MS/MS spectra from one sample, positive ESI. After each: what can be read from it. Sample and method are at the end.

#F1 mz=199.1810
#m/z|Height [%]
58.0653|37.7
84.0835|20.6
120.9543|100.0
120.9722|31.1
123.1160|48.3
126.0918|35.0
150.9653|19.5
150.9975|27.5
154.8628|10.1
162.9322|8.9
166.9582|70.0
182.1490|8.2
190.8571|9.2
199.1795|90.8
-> Best ion formula, uncertain: C11H23N2O+. The call may need more than this one scan. Some main peaks are unassigned, so the spectrum may be mixed. Retention time: 3.3 min.

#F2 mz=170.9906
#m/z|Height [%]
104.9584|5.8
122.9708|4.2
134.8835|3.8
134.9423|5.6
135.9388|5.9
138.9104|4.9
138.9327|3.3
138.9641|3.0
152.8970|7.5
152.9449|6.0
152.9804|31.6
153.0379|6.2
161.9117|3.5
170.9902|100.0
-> Reads as inorganic or metal-containing ion. Estimated probability 0.65. Retention time: 3.4 min.

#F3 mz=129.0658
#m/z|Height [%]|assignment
55.0030|4.7|
58.0653|100.0|C3H8N+ (loss of C2HNO2)
60.9514|4.9|
68.9817|10.7|
68.9962|5.6|C3HO2+ (loss of C2H8N2)
76.9989|8.7|
79.0103|7.0|
83.0087|13.6|
84.9597|11.0|
85.0136|8.0|
97.0040|31.9|
109.0237|6.7|
110.9753|3.8|
129.0663|12.9|C5H9N2O2+ precursor
-> Ion C5H9N2O2+, likely [M+H]+ of C5H8N2O2; structure open. Estimated probability 0.77. Retention time: 3.4 min.
Structure candidates for C5H8N2O2 [M+H]+, most likely first: 5,5-Dimethylhydantoin, CC1(C)NC(=O)NC1=O (23%) | 4-ethyl-5-hydroxy-1,3-dihydroimidazol-2-one, CCc1[nH]c(=O)[nH]c1O (7%) | other (70%)

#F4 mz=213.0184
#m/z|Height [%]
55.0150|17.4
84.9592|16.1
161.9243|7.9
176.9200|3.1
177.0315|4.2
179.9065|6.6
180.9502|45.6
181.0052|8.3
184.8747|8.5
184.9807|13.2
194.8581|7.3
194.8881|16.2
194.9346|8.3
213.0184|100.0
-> Reads as inorganic or metal-containing ion. Estimated probability 0.65. Retention time: 3.4 min.

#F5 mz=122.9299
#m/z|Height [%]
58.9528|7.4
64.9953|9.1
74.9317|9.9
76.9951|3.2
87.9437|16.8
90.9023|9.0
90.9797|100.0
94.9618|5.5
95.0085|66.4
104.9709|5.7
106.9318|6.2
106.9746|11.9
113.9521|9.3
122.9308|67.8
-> Reads as inorganic or metal-containing ion. Estimated probability 0.80. Retention time: 3.5 min.

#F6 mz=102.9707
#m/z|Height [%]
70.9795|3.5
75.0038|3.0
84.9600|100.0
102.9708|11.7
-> Reads as inorganic or metal-containing ion. Estimated probability 0.80. Retention time: 3.5 min.

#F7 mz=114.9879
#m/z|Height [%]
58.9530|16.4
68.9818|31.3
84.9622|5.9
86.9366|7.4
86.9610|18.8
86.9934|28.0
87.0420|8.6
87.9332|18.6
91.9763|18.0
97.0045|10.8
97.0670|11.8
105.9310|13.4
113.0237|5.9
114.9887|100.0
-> Reads as inorganic or metal-containing ion. Estimated probability 0.65. Retention time: 3.5 min.

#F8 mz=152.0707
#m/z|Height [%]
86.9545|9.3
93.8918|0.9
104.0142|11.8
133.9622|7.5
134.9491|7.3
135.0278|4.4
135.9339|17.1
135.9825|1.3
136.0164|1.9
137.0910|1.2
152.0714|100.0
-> Best ion formula, uncertain: C8H10NO2+. A better scan would help confirm this. Retention time: 3.5 min.

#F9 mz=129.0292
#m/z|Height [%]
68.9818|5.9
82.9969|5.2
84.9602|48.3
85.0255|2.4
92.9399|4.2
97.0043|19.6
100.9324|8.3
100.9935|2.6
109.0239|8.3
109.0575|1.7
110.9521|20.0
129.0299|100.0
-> Reads as inorganic or metal-containing ion. A better scan would help confirm this. Estimated probability 0.77. Retention time: 3.5 min.

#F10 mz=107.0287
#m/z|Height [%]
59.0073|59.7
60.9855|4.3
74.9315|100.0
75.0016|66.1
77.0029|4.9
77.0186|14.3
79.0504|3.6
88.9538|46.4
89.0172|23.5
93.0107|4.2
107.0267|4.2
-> Precursor loses H2O to 89.0172, CH2O to 77.0186, CH4O to 75.0016. Retention time: 3.5 min.

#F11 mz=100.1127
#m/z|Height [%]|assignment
55.0543|77.1|C4H7+ (loss of C2H7N)
56.9650|15.3|
58.9497|3.8|
62.9590|8.4|
68.9824|100.0|
70.9434|10.9|
71.9295|4.4|
71.9534|12.3|
80.9692|7.3|
83.0853|70.8|C6H11+ (loss of NH3)
100.1115|7.8|C6H14N+ precursor
-> Ion formula C6H14N+; adduct and structure open. Likely class: Organonitrogen compounds. Estimated probability 1.00. Retention time: 3.5 min.

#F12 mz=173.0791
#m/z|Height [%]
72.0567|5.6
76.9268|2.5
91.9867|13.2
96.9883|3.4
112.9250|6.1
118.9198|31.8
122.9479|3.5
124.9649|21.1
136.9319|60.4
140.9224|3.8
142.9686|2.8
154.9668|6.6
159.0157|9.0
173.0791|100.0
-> Reads as inorganic or metal-containing ion. Estimated probability 0.80. Retention time: 3.6 min.

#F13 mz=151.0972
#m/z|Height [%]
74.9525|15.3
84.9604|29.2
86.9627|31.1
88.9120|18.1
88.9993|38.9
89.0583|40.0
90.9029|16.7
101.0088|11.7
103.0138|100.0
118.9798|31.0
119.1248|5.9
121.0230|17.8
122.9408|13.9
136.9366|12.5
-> Ion C6H15O4+, likely [M+H]+ of C6H14O4; structure open. Some main peaks are unassigned, so the spectrum may be mixed. Retention time: 3.6 min.

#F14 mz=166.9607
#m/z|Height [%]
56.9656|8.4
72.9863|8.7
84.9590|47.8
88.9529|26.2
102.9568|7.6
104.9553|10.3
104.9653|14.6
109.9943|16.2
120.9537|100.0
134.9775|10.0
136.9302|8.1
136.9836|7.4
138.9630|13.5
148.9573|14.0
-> Reads as inorganic or metal-containing ion. Estimated probability 0.80. Retention time: 3.7 min.

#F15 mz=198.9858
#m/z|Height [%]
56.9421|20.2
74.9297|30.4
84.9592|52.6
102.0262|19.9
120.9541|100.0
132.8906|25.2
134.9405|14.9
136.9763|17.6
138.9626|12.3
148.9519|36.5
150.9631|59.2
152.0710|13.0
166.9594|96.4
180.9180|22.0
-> Reads as inorganic or metal-containing ion. A better scan would help confirm this. Estimated probability 0.78. Retention time: 3.7 min.

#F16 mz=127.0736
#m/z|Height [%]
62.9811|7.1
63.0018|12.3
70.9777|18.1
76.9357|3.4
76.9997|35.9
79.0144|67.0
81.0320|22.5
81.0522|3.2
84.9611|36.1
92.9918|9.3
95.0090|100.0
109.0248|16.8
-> Ion formula C5H12NaO2+; adduct and structure open. Another ion of the same compound would help confirm this. Some main peaks are unassigned, so the spectrum may be mixed. Retention time: 3.7 min.

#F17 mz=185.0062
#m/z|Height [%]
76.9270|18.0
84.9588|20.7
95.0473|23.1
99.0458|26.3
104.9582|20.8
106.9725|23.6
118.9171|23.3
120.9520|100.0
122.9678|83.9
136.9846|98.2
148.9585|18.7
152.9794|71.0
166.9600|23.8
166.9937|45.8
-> Reads as inorganic or metal-containing ion. Estimated probability 0.80. Retention time: 3.7 min.

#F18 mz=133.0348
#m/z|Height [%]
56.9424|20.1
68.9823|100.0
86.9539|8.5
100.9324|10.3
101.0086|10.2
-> Likely magnesium adduct ion: MgC3H9O4+. Estimated probability 0.74. Retention time: 3.8 min.

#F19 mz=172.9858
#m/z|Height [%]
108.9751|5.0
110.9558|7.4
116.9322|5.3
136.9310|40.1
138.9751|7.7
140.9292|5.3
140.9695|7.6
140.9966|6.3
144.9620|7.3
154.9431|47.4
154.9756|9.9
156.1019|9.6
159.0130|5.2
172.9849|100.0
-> Reads as inorganic or metal-containing ion. Estimated probability 0.80. Retention time: 3.8 min.

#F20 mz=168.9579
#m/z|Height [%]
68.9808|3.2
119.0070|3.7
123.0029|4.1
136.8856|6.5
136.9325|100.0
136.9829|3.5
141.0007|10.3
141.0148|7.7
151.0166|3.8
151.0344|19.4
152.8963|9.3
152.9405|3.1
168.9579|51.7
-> Reads as inorganic or metal-containing ion. A better scan would help confirm this. Estimated probability 0.78. Retention time: 3.8 min.

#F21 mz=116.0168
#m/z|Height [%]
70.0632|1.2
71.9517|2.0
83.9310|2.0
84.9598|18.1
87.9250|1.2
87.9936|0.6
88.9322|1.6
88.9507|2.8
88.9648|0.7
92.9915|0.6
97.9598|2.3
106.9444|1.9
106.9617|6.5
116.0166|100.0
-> Best ion formula, uncertain: C4H6NOS+. Retention time: 3.8 min.

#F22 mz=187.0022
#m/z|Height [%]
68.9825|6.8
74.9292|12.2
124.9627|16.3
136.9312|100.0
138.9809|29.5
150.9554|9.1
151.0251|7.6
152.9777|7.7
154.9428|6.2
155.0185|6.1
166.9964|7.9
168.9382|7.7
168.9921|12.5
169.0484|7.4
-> Best ion formula, uncertain: C5H4ClN4O2+. Some main peaks are unassigned, so the spectrum may be mixed. Retention time: 3.9 min.

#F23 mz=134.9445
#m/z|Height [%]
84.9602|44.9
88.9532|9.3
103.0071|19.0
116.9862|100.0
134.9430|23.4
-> Reads as inorganic or metal-containing ion. Estimated probability 0.80. Retention time: 3.9 min.

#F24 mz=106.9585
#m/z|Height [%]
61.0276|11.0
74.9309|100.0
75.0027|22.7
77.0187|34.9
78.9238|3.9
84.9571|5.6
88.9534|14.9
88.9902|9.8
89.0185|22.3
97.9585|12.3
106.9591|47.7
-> Precursor loses CH4O to 74.9309. Retention time: 3.9 min.

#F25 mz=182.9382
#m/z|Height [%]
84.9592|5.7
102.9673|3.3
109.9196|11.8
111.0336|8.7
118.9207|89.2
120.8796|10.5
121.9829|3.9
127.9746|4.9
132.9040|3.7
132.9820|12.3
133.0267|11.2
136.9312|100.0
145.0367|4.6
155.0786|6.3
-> Reads as inorganic or metal-containing ion. Estimated probability 0.80. Retention time: 4.0 min.

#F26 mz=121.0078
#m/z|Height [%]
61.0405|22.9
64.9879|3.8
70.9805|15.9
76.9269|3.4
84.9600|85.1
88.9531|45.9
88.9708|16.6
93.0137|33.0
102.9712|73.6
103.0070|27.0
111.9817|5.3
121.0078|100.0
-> Reads as inorganic or metal-containing ion. Estimated probability 0.80. Retention time: 4.0 min.

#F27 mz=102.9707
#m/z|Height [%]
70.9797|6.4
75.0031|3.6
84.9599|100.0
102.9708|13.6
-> Reads as inorganic or metal-containing ion. Estimated probability 0.80. Retention time: 4.0 min.

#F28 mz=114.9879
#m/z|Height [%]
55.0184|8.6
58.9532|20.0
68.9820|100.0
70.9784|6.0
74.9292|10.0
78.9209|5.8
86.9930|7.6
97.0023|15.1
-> Reads as inorganic or metal-containing ion. Estimated probability 0.80. Retention time: 4.0 min.

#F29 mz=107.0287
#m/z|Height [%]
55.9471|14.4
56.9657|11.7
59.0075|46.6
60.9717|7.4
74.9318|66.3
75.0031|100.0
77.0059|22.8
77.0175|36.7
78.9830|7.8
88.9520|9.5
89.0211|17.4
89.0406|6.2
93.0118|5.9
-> Precursor loses CH2O to 77.0175, CH4O to 75.0031. Retention time: 4.0 min.

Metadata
Organism or sample type: Mus musculus
Mass spectrometer: 6545 Q-TOF LC/MS
Study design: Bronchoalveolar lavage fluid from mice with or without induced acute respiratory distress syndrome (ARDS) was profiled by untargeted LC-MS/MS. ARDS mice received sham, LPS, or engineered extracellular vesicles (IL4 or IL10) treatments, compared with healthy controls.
Health: ARDS
Material: bronchoalveolar lavage fluid
Treatment: ARDS, engineered EVs (IL4)
Latitude and longitude as deposited: 40.00 N, 83.02 W
Extract: chloroform-methanol-water (1:3:1)
Project: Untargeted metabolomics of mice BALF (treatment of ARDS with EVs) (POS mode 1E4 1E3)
